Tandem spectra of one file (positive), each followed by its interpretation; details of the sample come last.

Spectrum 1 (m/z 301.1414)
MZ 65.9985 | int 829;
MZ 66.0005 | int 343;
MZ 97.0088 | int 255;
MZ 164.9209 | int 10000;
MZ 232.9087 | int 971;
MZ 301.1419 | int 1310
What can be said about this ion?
Ion formula C16H22NaO4+; adduct and structure open. This ion alone may not settle the call. Some main peaks are unassigned, so the spectrum may be mixed. The spectrum may be mixed. Observed at 192 s. CE 27.5.

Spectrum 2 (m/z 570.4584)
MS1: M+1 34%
MZ 57.0708 | int 926 | annotation C4H9+;
MZ 65.9719 | int 1168;
MZ 65.9738 | int 4746;
MZ 71.0862 | int 1164 | annotation C5H11+;
MZ 85.1019 | int 975 | annotation C6H13+;
MZ 87.0448 | int 786 | annotation C4H7O2+;
MZ 89.0604 | int 10000 | annotation C4H9O2+;
MZ 90.9774 | int 521;
MZ 97.0083 | int 1567;
MZ 131.0707 | int 726 | annotation C6H11O3+;
MZ 133.0863 | int 9189 | annotation C6H13O3+;
MZ 149.1175 | int 1826 | annotation C7H17O3+;
MZ 164.9207 | int 873;
MZ 177.1127 | int 2274 | annotation C8H17O4+;
MZ 288.9220 | int 758;
MZ 371.2272 | int 1471;
MZ 387.8353 | int 576;
MZ 481.4522 | int 553
Best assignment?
Ion C29H64NO9+, likely [M+NH4]+ of C29H60O9; structure open. Likely class: Organooxygen compounds. Observed at 189 s. CE 27.5.
Ranked candidates for C29H60O9 [M+NH4]+: 17% CCCCCCCCCCCCCOCCOCCOCCOCCOCCOCCOCCOCCO | 10% CCCCCCCCCCCC(C)OCCOCCOCCOCCOCCOCCOCCOCCO | 5% CCCCCCCCCCOCCOCCOCCOCCOCCOCCOCCOCCOC(C)C | 3% CC(C)CCCCCCCCCCOCCOCCOCCOCCOCCOCCOCCOCCO | 65% other

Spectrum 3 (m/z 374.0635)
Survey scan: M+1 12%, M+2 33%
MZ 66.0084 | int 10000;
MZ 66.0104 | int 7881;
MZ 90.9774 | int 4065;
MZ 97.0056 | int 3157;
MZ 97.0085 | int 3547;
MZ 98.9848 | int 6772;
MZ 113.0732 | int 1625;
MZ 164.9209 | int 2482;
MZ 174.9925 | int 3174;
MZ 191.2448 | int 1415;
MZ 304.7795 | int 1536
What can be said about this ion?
Likely inorganic or metal-containing ion. This scan alone may not settle the call. Observed at 193 s. CE 27.5.

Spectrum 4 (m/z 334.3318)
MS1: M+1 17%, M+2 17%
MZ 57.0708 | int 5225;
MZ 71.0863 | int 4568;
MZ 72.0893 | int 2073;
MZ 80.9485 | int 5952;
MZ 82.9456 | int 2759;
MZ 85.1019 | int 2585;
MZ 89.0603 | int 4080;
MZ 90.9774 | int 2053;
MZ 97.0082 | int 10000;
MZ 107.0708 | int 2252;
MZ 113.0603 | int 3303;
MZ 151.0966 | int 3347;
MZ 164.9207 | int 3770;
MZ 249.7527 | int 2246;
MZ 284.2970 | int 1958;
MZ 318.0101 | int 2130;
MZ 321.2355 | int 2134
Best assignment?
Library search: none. No formula scored well. Small ions: 113.0603 C6H9O2+, 107.0708 C4H11O3+, 89.0603 C4H9O2+. Often a marker: 89.0603 (polyethylene glycol unit); isomers are possible. Observed at 191 s. CE 27.5.

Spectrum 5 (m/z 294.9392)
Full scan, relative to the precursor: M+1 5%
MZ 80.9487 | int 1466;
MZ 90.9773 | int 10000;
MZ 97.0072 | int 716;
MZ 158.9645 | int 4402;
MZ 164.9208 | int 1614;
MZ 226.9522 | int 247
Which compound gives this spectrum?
Likely inorganic or metal-containing ion. Observed at 195 s. CE 27.5.

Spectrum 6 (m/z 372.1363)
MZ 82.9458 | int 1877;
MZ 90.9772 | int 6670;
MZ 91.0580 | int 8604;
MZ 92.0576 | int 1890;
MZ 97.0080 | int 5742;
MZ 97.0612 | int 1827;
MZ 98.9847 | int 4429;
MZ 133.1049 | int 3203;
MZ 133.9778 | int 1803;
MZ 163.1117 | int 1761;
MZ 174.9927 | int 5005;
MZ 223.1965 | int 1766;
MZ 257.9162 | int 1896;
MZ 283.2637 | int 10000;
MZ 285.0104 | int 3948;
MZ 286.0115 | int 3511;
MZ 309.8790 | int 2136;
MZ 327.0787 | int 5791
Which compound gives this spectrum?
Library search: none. No formula scored well. Mass differences fit C2H7N to 327.0787. Small ions: 163.1117 C11H15O+. The spectrum may be mixed. Observed at 196 s. CE 27.5.

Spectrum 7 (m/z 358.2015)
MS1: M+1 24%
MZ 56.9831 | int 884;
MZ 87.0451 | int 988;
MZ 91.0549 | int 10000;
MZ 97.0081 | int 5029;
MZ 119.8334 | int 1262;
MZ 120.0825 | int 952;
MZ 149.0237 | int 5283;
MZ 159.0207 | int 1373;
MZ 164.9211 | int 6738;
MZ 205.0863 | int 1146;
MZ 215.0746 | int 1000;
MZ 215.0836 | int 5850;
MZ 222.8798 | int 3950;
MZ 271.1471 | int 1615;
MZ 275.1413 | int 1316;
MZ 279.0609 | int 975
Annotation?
Ion formula probably C21H28NO4+. This spectrum alone may not be enough to confirm it. Some main peaks are unassigned, so the spectrum may be mixed. Observed at 199 s. CE 27.5.

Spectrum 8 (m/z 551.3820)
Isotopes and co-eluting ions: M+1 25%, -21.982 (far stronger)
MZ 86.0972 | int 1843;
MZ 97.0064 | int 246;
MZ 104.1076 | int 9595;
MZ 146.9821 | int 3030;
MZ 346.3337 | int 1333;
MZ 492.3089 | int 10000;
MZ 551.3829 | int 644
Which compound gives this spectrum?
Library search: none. No formula scored well. Mass differences fit C3H9N to 492.3089. Small ions: 104.1076 C5H14NO+. Often a marker: 104.1076 (choline); isomers are possible. Observed at 197 s. CE 27.5.

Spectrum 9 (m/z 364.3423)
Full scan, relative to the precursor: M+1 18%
MZ 57.0708 | int 2542 | annotation C4H9+;
MZ 71.0863 | int 1831 | annotation C5H11+;
MZ 73.0292 | int 1400 | annotation C3H5O2+;
MZ 80.9487 | int 1076;
MZ 85.1018 | int 1102 | annotation C6H13+;
MZ 89.0604 | int 8247;
MZ 90.9773 | int 6147;
MZ 97.0088 | int 1910;
MZ 107.0709 | int 1758 | annotation C4H11O3+;
MZ 117.0553 | int 1416 | annotation C5H9O3+;
MZ 133.0864 | int 2822;
MZ 149.1180 | int 1127 | annotation C7H17O3+;
MZ 151.0968 | int 10000 | annotation C6H15O4+;
MZ 158.9647 | int 1989;
MZ 164.9211 | int 3921;
MZ 251.0479 | int 1533;
MZ 252.0507 | int 2502;
MZ 306.8521 | int 7607
Which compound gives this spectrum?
[M+NH4]+ of C20H42O4; a weak lead is 2-[2-(2-tetradecoxyethoxy)ethoxy]ethanol, CCCCCCCCCCCCCCOCCOCCOCCO or something close to it. Observed at 200 s. CE 27.5.
Ranked candidates for C20H42O4 [M+NH4]+: 60% 2-[2-(2-tetradecoxyethoxy)ethoxy]ethanol, CCCCCCCCCCCCCCOCCOCCOCCO | 40% other

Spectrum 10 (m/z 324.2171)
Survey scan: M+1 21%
MZ 57.0708 | int 1633 | annotation C4H9+;
MZ 59.0501 | int 1951 | annotation C3H7O+;
MZ 73.9265 | int 1172;
MZ 80.9486 | int 1785;
MZ 97.0069 | int 3433;
MZ 101.0604 | int 1187 | annotation C5H9O2+;
MZ 126.1042 | int 1211;
MZ 146.9767 | int 1331;
MZ 149.0237 | int 10000 | annotation C8H5O3+ (loss of C10H25NO);
MZ 164.9205 | int 1583;
MZ 171.0811 | int 1133 | annotation C12H11O+ (loss of C6H19NO3);
MZ 192.1105 | int 1247;
MZ 194.2262 | int 1154;
MZ 209.0812 | int 2399 | annotation C11H13O4+ (loss of C7H17N);
MZ 246.9157 | int 1368;
MZ 275.9492 | int 1225;
MZ 286.3076 | int 1267
What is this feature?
Ion C18H30NO4+, likely [M+NH4]+ of C18H26O4; structure open. Likely class: Benzene and substituted derivatives. This scan alone may not settle the call. Observed at 197 s. CE 27.5.

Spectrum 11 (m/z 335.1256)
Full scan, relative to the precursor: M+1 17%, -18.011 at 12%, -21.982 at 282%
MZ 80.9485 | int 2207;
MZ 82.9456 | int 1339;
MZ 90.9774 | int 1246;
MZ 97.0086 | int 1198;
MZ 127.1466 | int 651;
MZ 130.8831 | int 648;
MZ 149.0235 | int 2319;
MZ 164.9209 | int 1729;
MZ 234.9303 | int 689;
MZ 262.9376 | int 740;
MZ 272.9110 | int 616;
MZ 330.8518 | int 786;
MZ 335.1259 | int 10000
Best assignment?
Ion formula C19H20NaO4+; adduct and structure open. This ion alone may not settle the call. Observed at 187 s. CE 27.5.

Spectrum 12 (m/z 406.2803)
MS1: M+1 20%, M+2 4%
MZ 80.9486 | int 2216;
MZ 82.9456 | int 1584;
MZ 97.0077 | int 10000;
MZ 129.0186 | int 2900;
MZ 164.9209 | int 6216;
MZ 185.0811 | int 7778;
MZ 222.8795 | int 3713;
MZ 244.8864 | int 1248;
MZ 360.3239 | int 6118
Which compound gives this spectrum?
Ion formula probably C20H40NO7+. This spectrum alone may not be enough to confirm it. Some main peaks are unassigned, so the spectrum may be mixed. Observed at 200 s. CE 27.5.

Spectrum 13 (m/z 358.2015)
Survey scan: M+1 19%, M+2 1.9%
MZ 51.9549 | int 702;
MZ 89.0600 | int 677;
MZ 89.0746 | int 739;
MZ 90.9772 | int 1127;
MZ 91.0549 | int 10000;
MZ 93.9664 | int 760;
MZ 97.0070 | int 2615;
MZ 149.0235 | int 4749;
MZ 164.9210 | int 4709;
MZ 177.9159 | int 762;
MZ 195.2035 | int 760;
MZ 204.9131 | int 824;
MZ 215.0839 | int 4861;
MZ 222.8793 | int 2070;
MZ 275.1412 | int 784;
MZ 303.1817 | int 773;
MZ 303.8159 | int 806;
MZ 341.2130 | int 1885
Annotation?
Ion formula probably C21H28NO4+. This spectrum alone may not be enough to confirm it. Some main peaks are unassigned, so the spectrum may be mixed. Observed at 188 s. CE 27.5.

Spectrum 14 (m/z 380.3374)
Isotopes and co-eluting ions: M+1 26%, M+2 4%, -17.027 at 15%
MZ 57.0707 | int 1777 | annotation C4H9+;
MZ 80.9485 | int 1353;
MZ 89.0603 | int 10000;
MZ 90.9773 | int 3013;
MZ 97.0080 | int 4568;
MZ 107.0709 | int 1365 | annotation C4H11O3+;
MZ 107.9673 | int 3184;
MZ 128.9537 | int 984;
MZ 133.0863 | int 6426;
MZ 146.9236 | int 1030;
MZ 149.1172 | int 1208 | annotation C7H17O3+;
MZ 151.0968 | int 1017 | annotation C6H15O4+;
MZ 158.9642 | int 1274;
MZ 164.9208 | int 1699;
MZ 165.1323 | int 921;
MZ 177.1133 | int 866;
MZ 195.1230 | int 9849 | annotation C8H19O5+ (loss of C12H27N);
MZ 251.0475 | int 3467
What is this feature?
[M+NH4]+ of C20H42O5; a weak lead is 3,6,9,12-Tetraoxatetracosan-1-ol, CCCCCCCCCCCCOCCOCCOCCOCCO or something close to it. Likely class: Organooxygen compounds. Observed at 190 s. CE 27.5.
Ranked candidates for C20H42O5 [M+NH4]+: 59% 3,6,9,12-Tetraoxatetracosan-1-ol, CCCCCCCCCCCCOCCOCCOCCOCCO | 15% 2-[2-[2-(2-dodecan-2-yloxyethoxy)ethoxy]ethoxy]ethanol, CCCCCCCCCCC(C)OCCOCCOCCOCCO | 26% other

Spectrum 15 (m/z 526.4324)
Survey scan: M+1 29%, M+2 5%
MZ 57.0707 | int 825 | annotation C4H9+;
MZ 65.8962 | int 2487;
MZ 65.8982 | int 2781;
MZ 71.0863 | int 671 | annotation C5H11+;
MZ 80.9485 | int 742;
MZ 85.1019 | int 590 | annotation C6H13+;
MZ 87.0448 | int 972 | annotation C4H7O2+;
MZ 89.0604 | int 9644;
MZ 91.0277 | int 445;
MZ 97.0053 | int 839;
MZ 97.0086 | int 875;
MZ 107.0708 | int 686 | annotation C4H11O3+;
MZ 128.9539 | int 746;
MZ 133.0863 | int 10000;
MZ 149.1175 | int 1613 | annotation C7H17O3+;
MZ 177.1127 | int 2484;
MZ 206.8934 | int 473;
MZ 327.2022 | int 1093 | annotation C14H31O8+ (loss of C13H29N)
Which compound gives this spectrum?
Ion C27H60NO8+, likely [M+NH4]+ of C27H56O8; structure open. Likely class: Organooxygen compounds. Observed at 189 s. CE 27.5.
Ranked candidates for C27H56O8 [M+NH4]+: 27% CCCCCCCCCCCCCOCCOCCOCCOCCOCCOCCOCCO | 7% CC(C)CCCCCCCCCCOCCOCCOCCOCCOCCOCCOCCO | 4% CCCCCCCCCCCC(C)OCCOCCOCCOCCOCCOCCOCCO (in silico) | 62% other

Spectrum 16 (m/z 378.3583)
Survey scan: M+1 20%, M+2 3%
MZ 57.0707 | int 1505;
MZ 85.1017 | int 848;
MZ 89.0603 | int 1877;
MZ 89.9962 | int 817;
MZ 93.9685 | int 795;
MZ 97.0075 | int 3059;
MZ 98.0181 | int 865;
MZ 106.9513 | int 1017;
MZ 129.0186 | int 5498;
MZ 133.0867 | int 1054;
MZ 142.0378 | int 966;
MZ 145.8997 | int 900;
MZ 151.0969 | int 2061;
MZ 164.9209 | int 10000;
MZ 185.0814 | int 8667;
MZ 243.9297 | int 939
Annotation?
Ion formula probably C21H48NO4+. Observed at 192 s. CE 27.5.

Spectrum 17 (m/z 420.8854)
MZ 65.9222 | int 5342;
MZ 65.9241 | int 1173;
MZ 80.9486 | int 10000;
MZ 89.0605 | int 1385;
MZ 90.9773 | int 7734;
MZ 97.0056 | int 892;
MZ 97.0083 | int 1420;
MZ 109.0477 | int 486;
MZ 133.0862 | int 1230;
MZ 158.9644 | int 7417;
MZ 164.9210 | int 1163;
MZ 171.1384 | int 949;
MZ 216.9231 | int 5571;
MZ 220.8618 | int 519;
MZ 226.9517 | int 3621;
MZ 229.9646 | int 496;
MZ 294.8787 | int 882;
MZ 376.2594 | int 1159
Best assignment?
Likely inorganic or metal-containing ion. Observed at 201 s. CE 27.5.

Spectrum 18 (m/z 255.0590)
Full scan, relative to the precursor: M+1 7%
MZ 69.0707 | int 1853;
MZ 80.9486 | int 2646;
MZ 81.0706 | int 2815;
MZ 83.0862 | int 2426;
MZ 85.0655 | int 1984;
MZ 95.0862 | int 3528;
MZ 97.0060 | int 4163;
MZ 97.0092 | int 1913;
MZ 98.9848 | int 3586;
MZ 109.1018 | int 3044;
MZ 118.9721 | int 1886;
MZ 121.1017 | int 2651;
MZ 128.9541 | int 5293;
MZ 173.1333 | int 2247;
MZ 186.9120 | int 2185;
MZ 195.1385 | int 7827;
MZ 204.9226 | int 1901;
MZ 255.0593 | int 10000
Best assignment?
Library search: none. No formula scored well. Observed at 190 s. CE 27.5.

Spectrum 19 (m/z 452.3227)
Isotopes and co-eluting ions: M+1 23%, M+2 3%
MZ 57.0707 | int 947 | annotation C4H9+ (*CCCC);
MZ 71.0864 | int 1232 | annotation C5H11+;
MZ 89.0604 | int 10000 | annotation C4H9O2+;
MZ 97.0058 | int 893;
MZ 107.0708 | int 1375 | annotation C4H11O3+;
MZ 133.0863 | int 5229 | annotation C6H13O3+;
MZ 145.1226 | int 7710 | annotation C8H17O2+ (*CCOCCOCCCC);
MZ 149.0238 | int 1221 | annotation C8H5O3+;
MZ 149.1176 | int 980 | annotation C7H17O3+;
MZ 155.0706 | int 6514 | annotation C8H11O3+;
MZ 157.0865 | int 1542 | annotation C8H13O3+;
MZ 163.1332 | int 8887 | annotation C8H19O3+ (*OCCOCCOCCCC);
MZ 173.0815 | int 1356 | annotation C8H13O4+;
MZ 217.1074 | int 2903 | annotation C10H17O5+;
MZ 239.1493 | int 3472 | annotation C10H23O6+;
MZ 255.1595 | int 1511;
MZ 261.1341 | int 1636;
MZ 317.1960 | int 3755
Identity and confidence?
[M+NH4]+ of C22H42O8, probably Bis[2-(2-butoxyethoxy)ethyl] hexandioate, CCCCOCCOCCOC(=O)CCCCC(=O)OCCOCCOCCCC. Observed at 197 s. CE 27.5.
Ranked candidates for C22H42O8 [M+NH4]+: 71% Bis[2-(2-butoxyethoxy)ethyl] hexandioate, CCCCOCCOCCOC(=O)CCCCC(=O)OCCOCCOCCCC | 29% other

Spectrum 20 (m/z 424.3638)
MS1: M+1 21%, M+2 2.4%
MZ 57.0708 | int 1819 | annotation C4H9+;
MZ 71.0863 | int 1711 | annotation C5H11+;
MZ 85.1019 | int 1515 | annotation C6H13+;
MZ 89.0604 | int 10000;
MZ 90.9772 | int 2335;
MZ 97.0064 | int 931;
MZ 99.1175 | int 729 | annotation C7H15+;
MZ 107.0708 | int 989 | annotation C4H11O3+;
MZ 133.0862 | int 9453;
MZ 149.1177 | int 1604 | annotation C7H17O3+;
MZ 164.9209 | int 649;
MZ 177.1125 | int 1437;
MZ 195.1232 | int 803 | annotation C8H19O5+;
MZ 220.9351 | int 3088;
MZ 239.1493 | int 3762 | annotation C10H23O6+ (loss of C12H27N);
MZ 288.9227 | int 730;
MZ 306.8525 | int 1108;
MZ 407.3359 | int 707
Best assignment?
[M+NH4]+ of C22H46O6; a weak lead is Laureth-5, CCCCCCCCCCCCOCCOCCOCCOCCOCCO or something close to it. Likely class: Organooxygen compounds. Observed at 196 s. CE 27.5.
Ranked candidates for C22H46O6 [M+NH4]+: 59% Laureth-5, CCCCCCCCCCCCOCCOCCOCCOCCOCCO | 11% CCCCCCCCCCC(C)OCCOCCOCCOCCOCCO | 30% other

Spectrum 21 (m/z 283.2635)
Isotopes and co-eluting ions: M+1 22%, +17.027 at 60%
MZ 57.0707 | int 1187 | annotation C4H9+;
MZ 69.0707 | int 1893 | annotation C5H9+;
MZ 71.0863 | int 900 | annotation C5H11+;
MZ 81.0706 | int 2120 | annotation C6H9+;
MZ 83.0861 | int 2034 | annotation C6H11+;
MZ 85.1019 | int 718 | annotation C6H13+ (loss of C12H22O2);
MZ 89.0604 | int 1979;
MZ 95.0862 | int 3325 | annotation C7H11+ (loss of C11H24O2);
MZ 97.0068 | int 1388;
MZ 97.1017 | int 1631 | annotation C7H13+ (loss of C11H22O2);
MZ 109.1017 | int 2114 | annotation C8H13+ (loss of C10H22O2);
MZ 114.9616 | int 751;
MZ 121.1016 | int 1093 | annotation C9H13+ (loss of C9H22O2);
MZ 123.1174 | int 1047 | annotation C9H15+ (loss of C9H20O2);
MZ 135.1172 | int 1615 | annotation C10H15+ (loss of C8H20O2);
MZ 149.1326 | int 947 | annotation C11H17+ (loss of C7H18O2);
MZ 164.9208 | int 6040;
MZ 283.2637 | int 10000 | annotation C18H35O2+ (precursor)
Which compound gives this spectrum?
Ion C18H35O2+, likely [M+H]+ of C18H34O2; structure open. Observed at 188 s. CE 27.5.

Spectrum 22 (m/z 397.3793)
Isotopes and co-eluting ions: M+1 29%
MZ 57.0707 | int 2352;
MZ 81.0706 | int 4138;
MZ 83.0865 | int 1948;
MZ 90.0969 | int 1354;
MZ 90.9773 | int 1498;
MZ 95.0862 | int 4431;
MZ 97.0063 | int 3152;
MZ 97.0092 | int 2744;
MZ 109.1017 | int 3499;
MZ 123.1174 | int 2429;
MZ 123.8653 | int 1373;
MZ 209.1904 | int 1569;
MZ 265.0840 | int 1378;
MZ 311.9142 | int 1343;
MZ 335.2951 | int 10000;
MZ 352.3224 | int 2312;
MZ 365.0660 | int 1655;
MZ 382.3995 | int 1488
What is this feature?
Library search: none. No formula scored well. Mass differences fit C2H7N to 352.3224. Small ions: 123.1174 C9H15+, 109.1017 C8H13+, 95.0862 C7H11+. Observed at 201 s. CE 27.5.

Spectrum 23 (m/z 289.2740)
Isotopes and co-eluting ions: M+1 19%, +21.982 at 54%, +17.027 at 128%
MZ 57.0708 | int 5527 | annotation C4H9+;
MZ 64.9974 | int 251;
MZ 69.0706 | int 306;
MZ 71.0863 | int 5674 | annotation C5H11+;
MZ 85.1019 | int 3652 | annotation C6H13+;
MZ 89.0604 | int 1201;
MZ 90.9773 | int 10000;
MZ 93.1217 | int 237;
MZ 97.0070 | int 712;
MZ 107.0708 | int 1422 | annotation C4H11O3+ (loss of C13H26);
MZ 107.0833 | int 207;
MZ 136.0275 | int 204;
MZ 154.0863 | int 404;
MZ 164.9211 | int 336;
MZ 171.1380 | int 365;
MZ 176.0905 | int 208;
MZ 191.1797 | int 297;
MZ 220.9353 | int 1278
What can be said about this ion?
Ion C17H37O3+, likely [M+H]+ of C17H36O3; structure open. Likely class: Organooxygen compounds. Observed at 187 s. CE 27.5.
Ranked candidates for C17H36O3 [M+H]+: 30% 2-(2-tridecoxyethoxy)ethanol, CCCCCCCCCCCCCOCCOCCO | 4% 2-[2-(11-methyldodecoxy)ethoxy]ethanol, CC(C)CCCCCCCCCCOCCOCCO | 66% other

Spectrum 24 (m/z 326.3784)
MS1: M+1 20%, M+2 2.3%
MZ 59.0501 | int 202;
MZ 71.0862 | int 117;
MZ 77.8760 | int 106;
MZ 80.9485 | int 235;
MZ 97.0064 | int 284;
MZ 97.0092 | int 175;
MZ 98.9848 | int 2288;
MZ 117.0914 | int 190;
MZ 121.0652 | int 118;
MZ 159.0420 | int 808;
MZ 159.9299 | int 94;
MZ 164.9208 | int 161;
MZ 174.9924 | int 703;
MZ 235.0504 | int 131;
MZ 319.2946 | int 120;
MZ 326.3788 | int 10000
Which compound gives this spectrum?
Ion formula probably C22H48N+. This spectrum alone may not be enough to confirm it. Observed at 195 s. CE 27.5.

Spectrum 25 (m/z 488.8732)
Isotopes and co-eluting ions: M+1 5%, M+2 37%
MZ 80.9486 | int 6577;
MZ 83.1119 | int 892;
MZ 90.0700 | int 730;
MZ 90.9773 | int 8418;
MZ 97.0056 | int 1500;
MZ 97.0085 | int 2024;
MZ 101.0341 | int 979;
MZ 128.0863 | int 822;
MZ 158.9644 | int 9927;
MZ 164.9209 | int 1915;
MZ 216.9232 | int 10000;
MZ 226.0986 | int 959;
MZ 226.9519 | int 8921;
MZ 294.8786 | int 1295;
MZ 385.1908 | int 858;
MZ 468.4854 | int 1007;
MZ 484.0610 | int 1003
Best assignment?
Likely inorganic or metal-containing ion. Observed at 190 s. CE 27.5.

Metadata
Species: Homo sapiens
MS platform: Thermo Q Exactive Orbitrap
Time: day 12
Extract: ACN phase
Method: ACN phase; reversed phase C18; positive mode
Material: Adipocyte spheroids
Treatment: adipogenic differentiation cocktail
Strain: TERT-hWA
Dataset: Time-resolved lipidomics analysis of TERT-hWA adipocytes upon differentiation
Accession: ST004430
